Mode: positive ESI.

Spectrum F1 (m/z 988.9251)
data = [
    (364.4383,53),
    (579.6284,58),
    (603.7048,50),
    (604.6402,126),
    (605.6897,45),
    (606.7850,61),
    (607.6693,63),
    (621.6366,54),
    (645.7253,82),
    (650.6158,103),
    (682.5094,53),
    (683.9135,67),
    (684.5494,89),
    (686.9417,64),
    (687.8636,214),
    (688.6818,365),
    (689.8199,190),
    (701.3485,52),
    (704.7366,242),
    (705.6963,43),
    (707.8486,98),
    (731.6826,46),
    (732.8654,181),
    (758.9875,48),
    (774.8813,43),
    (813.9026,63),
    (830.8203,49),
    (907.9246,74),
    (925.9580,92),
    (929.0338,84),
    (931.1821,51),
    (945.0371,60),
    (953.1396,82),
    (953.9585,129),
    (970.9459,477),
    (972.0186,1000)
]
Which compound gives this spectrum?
Ion formula probably C63H122NO6+. RT 4339 s.

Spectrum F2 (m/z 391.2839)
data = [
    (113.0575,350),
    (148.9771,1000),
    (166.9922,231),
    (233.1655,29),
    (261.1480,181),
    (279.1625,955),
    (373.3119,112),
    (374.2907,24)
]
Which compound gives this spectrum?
Ion formula probably C24H39O4+. Much of the strong signal is not assigned to this ion. RT 4342 s.

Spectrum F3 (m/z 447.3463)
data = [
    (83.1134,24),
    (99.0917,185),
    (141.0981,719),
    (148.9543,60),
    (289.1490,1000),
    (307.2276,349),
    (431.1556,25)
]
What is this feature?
Ion formula probably C28H47O4+. Much of the strong signal is not assigned to this ion. RT 4367 s.

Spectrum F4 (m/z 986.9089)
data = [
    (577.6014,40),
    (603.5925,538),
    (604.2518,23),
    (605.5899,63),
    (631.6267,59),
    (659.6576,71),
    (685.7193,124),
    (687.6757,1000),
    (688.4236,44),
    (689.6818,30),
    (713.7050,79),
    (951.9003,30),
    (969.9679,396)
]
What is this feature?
Composition C63H120NO6+; not identified further. A better scan would help confirm this. RT 4370 s.

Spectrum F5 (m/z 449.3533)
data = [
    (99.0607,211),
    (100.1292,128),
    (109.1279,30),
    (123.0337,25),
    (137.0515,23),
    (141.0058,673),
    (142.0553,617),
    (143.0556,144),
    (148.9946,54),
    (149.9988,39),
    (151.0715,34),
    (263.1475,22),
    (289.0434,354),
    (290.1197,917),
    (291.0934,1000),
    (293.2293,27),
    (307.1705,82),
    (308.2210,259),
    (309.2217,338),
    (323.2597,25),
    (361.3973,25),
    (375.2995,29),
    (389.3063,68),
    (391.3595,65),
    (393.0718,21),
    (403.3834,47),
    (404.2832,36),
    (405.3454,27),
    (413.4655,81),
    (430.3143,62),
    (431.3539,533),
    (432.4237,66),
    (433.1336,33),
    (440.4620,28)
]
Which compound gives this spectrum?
Ion formula probably C28H47O4+. What was isolated is the M+2 isotope of that ion. RT 4431 s.

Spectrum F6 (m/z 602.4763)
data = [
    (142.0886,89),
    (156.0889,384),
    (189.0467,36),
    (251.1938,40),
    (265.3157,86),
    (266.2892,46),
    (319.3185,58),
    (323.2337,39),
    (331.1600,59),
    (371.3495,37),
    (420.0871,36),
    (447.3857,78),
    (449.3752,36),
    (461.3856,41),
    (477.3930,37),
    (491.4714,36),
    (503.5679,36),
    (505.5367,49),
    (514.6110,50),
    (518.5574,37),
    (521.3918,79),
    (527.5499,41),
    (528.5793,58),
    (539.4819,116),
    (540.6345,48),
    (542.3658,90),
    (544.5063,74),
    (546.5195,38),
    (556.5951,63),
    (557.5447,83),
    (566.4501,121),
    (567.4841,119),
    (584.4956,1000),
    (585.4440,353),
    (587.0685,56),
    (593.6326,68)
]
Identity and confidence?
Ion formula probably C37H64NO5+. RT 4432 s.

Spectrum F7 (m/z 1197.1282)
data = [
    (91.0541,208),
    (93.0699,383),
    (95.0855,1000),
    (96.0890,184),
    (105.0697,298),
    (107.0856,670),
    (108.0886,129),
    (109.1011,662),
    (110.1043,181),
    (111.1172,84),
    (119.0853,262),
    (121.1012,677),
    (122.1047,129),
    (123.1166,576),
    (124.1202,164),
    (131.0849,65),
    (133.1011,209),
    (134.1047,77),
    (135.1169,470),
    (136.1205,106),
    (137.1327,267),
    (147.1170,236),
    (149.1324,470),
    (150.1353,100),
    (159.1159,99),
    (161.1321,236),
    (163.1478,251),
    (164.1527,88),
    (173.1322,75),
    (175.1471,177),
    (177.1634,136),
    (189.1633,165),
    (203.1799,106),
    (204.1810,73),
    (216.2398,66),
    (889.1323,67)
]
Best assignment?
Small ions: 173.1322 C13H17+, 163.1478 C12H19+, 161.1321 C12H17+, 149.1324 C11H17+, 147.1170 C11H15+, 137.1327 C10H17+, 135.1169 C10H15+, 133.1011 C10H13+, 131.0849 C10H11+, 123.1166 C9H15+, 121.1012 C9H13+, 119.0853 C9H11+, 111.1172 C8H15+, 109.1011 C8H13+, 107.0856 C8H11+, 105.0697 C8H9+, 95.0855 C7H11+, 93.0699 C7H9+, 91.0541 C7H7+. Often a marker: 91.0541 (benzyl or tropylium); isomers are possible. RT 4438 s.

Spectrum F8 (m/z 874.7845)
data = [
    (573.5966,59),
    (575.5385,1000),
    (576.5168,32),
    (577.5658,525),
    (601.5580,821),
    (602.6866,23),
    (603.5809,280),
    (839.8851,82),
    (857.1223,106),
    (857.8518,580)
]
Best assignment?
Ion formula probably C55H104NO6+. RT 4457 s.
Peak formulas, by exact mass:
- 601.5580 C40H73O3+
- 575.5385 C38H71O3+
- 573.5966 C40H77O+

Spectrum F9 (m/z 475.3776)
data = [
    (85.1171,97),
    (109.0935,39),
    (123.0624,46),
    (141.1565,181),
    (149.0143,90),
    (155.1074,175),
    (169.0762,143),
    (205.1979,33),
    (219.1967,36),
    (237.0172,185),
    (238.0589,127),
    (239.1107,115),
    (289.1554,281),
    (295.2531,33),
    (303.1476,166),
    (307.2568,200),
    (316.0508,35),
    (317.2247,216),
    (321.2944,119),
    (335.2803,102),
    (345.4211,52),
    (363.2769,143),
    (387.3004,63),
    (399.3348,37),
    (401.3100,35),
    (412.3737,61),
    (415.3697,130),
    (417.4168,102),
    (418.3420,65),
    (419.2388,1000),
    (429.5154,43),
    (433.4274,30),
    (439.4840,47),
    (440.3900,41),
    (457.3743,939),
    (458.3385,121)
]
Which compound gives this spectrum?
Ion formula probably C30H51O4+. Much of the strong signal is not assigned to this ion. RT 4487 s.

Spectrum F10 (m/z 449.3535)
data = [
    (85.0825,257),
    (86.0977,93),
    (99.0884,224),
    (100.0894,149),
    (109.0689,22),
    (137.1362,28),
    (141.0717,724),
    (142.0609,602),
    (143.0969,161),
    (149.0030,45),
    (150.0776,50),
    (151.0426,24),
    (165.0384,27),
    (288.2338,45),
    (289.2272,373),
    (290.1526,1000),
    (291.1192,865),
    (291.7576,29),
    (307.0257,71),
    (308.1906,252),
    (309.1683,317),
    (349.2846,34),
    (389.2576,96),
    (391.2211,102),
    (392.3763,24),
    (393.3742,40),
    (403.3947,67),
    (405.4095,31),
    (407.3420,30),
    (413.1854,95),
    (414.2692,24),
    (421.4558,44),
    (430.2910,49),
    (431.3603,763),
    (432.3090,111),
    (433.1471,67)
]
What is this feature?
Small ions: 150.0776 C6H8N5+, 142.0609 C5H8N3O2+. RT 4499 s.

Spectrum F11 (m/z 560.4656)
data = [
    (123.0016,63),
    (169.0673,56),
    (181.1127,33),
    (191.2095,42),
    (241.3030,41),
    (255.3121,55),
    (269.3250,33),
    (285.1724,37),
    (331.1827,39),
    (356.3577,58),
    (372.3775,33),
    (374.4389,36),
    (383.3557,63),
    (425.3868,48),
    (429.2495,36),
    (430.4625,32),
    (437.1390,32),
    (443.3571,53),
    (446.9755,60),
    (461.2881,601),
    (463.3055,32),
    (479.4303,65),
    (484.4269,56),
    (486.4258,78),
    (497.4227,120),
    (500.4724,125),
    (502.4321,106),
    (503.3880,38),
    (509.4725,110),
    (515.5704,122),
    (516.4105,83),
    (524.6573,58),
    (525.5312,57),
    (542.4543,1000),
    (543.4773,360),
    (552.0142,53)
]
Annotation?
Composition C35H62NO4+; not identified further. A better scan would help confirm this. RT 4500 s.

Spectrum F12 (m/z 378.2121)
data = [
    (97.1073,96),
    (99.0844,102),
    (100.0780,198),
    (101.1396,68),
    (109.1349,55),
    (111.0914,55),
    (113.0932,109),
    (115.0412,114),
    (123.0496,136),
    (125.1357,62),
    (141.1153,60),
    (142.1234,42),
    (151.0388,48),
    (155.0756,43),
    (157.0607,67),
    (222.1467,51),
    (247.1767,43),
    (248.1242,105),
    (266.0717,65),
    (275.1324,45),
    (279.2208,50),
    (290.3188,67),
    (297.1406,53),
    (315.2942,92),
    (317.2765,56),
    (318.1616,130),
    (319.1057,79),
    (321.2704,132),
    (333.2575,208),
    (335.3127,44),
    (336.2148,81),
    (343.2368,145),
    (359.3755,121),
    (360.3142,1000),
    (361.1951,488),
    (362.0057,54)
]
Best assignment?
Small ions: 157.0607 C6H9N2O3+, 111.0914 C6H11N2+. RT 4536 s.

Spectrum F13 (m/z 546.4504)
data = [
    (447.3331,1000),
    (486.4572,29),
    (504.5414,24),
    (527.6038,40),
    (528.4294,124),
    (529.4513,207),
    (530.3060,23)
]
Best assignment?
Candidate ion formulas, none certain: C34H60NO4+, score 0.60. RT 4574 s.

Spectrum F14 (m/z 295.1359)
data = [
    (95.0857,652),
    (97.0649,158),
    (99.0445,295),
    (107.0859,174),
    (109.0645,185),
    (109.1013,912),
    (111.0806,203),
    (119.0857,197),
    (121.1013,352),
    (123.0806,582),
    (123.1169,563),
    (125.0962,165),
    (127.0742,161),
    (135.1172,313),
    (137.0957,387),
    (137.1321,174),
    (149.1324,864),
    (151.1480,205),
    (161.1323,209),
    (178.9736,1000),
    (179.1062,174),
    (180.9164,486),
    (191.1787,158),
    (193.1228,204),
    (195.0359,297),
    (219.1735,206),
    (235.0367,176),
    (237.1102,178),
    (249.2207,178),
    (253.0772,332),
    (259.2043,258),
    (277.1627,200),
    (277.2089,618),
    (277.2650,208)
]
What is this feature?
Reads as siloxane background ion. A better scan would help confirm this. RT 4592 s.

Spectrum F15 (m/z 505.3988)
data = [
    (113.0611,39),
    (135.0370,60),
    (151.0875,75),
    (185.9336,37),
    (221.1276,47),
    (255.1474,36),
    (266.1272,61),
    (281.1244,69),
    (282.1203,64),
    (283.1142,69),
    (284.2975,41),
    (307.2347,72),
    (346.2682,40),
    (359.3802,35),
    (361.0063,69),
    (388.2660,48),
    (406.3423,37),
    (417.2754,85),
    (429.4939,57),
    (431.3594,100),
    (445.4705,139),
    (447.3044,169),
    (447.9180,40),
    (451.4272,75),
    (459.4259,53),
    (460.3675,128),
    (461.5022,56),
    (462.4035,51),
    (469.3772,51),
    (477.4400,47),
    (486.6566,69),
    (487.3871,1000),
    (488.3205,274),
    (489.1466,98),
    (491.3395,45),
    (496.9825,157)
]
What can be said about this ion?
Ion formula probably C30H53N2O4+. RT 4598 s.

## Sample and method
Species: Mus musculus
MS platform: LTQ Orbitrap Velos Pro
Method: lipidomics LC-MS/MS positive mode, LTQ Orbitrap Velos Pro
Material: lung
Time: 1 days
Title: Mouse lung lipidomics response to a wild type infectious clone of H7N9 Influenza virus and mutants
Tags: omics, lipidomics, H7N9
